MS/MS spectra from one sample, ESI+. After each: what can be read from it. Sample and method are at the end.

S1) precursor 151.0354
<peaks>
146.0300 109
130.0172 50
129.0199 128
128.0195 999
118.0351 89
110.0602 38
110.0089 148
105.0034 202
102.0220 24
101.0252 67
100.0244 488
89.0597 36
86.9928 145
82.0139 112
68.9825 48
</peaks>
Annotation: Reads as magnesium adduct ion (MgC5H7N2O2+). Confidence 0.79. Retention 292 s.

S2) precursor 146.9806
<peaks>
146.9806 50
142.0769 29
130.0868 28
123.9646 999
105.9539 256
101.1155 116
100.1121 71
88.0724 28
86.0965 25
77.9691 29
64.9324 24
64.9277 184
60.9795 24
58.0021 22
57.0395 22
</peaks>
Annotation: Likely inorganic or metal-containing ion. Confidence 0.80. Retention 292 s.

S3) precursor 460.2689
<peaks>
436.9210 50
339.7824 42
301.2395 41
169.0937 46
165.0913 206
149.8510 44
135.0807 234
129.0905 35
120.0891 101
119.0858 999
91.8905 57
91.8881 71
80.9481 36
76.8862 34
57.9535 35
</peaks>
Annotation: Tentative composition C26H38NO6+. This scan alone may not settle the call. Confidence 0.70. Retention 296 s.
Annotated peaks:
119.0858 = C9H11+
135.0807 = C9H11O+
165.0913 = C10H13O2+

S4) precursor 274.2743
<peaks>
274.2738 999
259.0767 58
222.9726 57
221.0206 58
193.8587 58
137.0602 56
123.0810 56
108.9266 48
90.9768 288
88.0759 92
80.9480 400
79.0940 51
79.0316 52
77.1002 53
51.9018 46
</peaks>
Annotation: Tentative composition C16H36NO2+. Retention 297 s.

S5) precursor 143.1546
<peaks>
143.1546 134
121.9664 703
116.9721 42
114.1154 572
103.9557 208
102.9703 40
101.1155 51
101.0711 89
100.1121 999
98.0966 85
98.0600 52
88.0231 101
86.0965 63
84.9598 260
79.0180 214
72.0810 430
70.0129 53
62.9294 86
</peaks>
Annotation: Ion C8H19N2+, likely [M+H]+ of C8H18N2; structure open. Confidence 0.81. Retention 298 s.
Annotated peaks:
72.0810 = C4H10N+ (C4H9N lost)
86.0965 = C5H12N+ (C3H7N lost)
98.0966 = C6H12N+ (C2H7N lost)
100.1121 = C6H14N+ (C2H5N lost)
143.1546 = C8H19N2+ (precursor)

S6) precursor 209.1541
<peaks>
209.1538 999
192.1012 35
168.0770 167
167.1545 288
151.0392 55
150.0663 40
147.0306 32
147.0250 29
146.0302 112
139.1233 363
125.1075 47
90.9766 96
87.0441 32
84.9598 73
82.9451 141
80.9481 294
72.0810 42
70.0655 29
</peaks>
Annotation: Composition C13H21O2+; not identified further. This scan alone may not settle the call. Much of the strong signal is not assigned to this ion. Retention 299 s.

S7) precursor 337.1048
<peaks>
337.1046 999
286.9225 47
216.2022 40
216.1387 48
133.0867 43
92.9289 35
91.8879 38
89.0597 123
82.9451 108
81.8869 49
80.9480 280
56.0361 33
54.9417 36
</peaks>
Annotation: Composition C18H18NaO5+; not identified further. Another ion of the same compound would help confirm this. Retention 301 s.

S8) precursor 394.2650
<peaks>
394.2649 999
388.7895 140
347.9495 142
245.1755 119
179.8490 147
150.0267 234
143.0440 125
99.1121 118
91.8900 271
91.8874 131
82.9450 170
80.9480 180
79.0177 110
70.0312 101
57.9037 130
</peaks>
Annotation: Tentative composition C21H38NaO5+. What was isolated is the M+1 isotope of that ion. Retention 301 s.

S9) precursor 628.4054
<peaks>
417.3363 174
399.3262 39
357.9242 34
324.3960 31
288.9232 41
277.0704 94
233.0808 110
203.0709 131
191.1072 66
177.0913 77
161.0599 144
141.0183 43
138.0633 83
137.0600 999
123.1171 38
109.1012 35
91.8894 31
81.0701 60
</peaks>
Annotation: Tentative composition C33H58NO10+. Confidence 0.69. Retention 302 s.
Annotated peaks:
81.0701 = C6H9+
137.0600 = C8H9O2+
141.0183 = C6H5O4+
161.0599 = C10H9O2+
177.0913 = C11H13O2+
191.1072 = C12H15O2+
203.0709 = C12H11O3+
233.0808 = C13H13O4+
277.0704 = C14H13O6+
417.3363 = C27H45O3+

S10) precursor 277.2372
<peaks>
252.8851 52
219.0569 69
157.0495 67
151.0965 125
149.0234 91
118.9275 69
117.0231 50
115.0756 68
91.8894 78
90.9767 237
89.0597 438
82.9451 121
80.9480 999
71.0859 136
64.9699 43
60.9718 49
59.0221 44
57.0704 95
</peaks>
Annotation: Composition C15H33O4+; not identified further. Much of the strong signal is not assigned to this ion. Retention 304 s.

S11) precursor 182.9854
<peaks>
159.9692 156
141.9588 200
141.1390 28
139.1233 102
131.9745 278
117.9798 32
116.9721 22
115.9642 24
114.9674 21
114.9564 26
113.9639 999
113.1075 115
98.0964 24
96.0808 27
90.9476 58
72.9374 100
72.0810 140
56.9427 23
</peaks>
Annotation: Likely inorganic or metal-containing ion. Confidence 0.80. Retention 305 s.

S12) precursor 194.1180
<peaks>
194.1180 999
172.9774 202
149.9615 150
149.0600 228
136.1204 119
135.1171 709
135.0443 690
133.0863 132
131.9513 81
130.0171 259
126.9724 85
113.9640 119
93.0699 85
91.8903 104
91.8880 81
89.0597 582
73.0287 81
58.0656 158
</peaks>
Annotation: Tentative composition C11H16NO2+. Confidence 0.80. Retention 305 s.
Annotated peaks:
58.0656 = C3H8N+ (C8H8O2 lost)
73.0287 = C3H5O2+ (C8H11N lost)
93.0699 = C7H9+ (C4H7NO2 lost)
135.0443 = C8H7O2+ (C3H9N lost)
135.1171 = C10H15+ (CHNO2 lost)
149.0600 = C9H9O2+ (C2H7N lost)
194.1180 = C11H16NO2+ (precursor)
Structure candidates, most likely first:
(3-carboxyphenyl)methyl-trimethylazanium, C[N+](C)(C)Cc1cccc(C(=O)O)c1 as [M]+: 0.30
(4-carboxyphenyl)methyl-trimethylazanium, C[N+](C)(C)Cc1ccc(C(=O)O)cc1 as [M]+: 0.17
1,3-Benzodioxolylbutanamine, CCC(N)Cc1ccc2c(c1)OCO2 as [M+H]+: 0.07
none of these: 0.46

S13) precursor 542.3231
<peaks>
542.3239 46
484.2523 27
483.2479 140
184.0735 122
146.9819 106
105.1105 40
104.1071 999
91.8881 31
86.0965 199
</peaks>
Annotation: Ion C26H50NNaO7P+, likely [M+Na]+ of C26H50NO7P; structure open. Likely class: Glycerophospholipids. Confidence 0.95. Retention 305 s.
Annotated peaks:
86.0965 = C5H12N+
104.1071 = C5H14NO+
146.9819 = C2H5NaO4P+
483.2479 = C23H41NaO7P+ (C3H9N lost)
542.3239 = C26H50NNaO7P+ (precursor)

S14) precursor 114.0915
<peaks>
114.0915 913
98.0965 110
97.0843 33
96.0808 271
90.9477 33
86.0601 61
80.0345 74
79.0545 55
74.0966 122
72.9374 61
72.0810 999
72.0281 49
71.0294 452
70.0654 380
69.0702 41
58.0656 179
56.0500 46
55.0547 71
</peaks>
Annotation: Ion C6H12NO+, likely [M+H]+ of C6H11NO; structure open. Confidence 0.88. Retention 306 s.
Annotated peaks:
55.0547 = C4H7+ (C2H5NO lost)
56.0500 = C3H6N+ (C3H6O lost)
58.0656 = C3H8N+ (C3H4O lost)
69.0702 = C5H9+ (CH3NO lost)
70.0654 = C4H8N+ (C2H4O lost)
72.0810 = C4H10N+ (C2H2O lost)
79.0545 = C6H7+ (H2O + NH3 lost)
86.0601 = C4H8NO+ (C2H4 lost)
96.0808 = C6H10N+ (H2O lost)
114.0915 = C6H12NO+ (precursor)
Structure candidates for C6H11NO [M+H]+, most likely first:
3-iminohexan-2-one, CCCC(=N)C(C)=O: 0.08
2-Acetylpyrrolidine, CC(=O)C1CCCN1: 0.05
5-iminohexan-2-one, CC(=N)CCC(C)=O: 0.03
none of these: 0.84

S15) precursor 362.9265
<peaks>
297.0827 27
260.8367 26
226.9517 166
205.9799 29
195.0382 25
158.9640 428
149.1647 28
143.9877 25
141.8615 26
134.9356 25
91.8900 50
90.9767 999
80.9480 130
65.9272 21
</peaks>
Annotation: Likely inorganic or metal-containing ion. Confidence 0.80. Retention 307 s.

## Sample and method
Species: Mus musculus
Acquired on: Q Exactive
Study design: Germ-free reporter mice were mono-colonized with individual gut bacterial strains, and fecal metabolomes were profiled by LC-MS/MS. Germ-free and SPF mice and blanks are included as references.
Material: feces
Treatment: mono-colonized with Bifidobacterium adolescentis
Project: Mono-Colonized GF Reporter Mice
Accession: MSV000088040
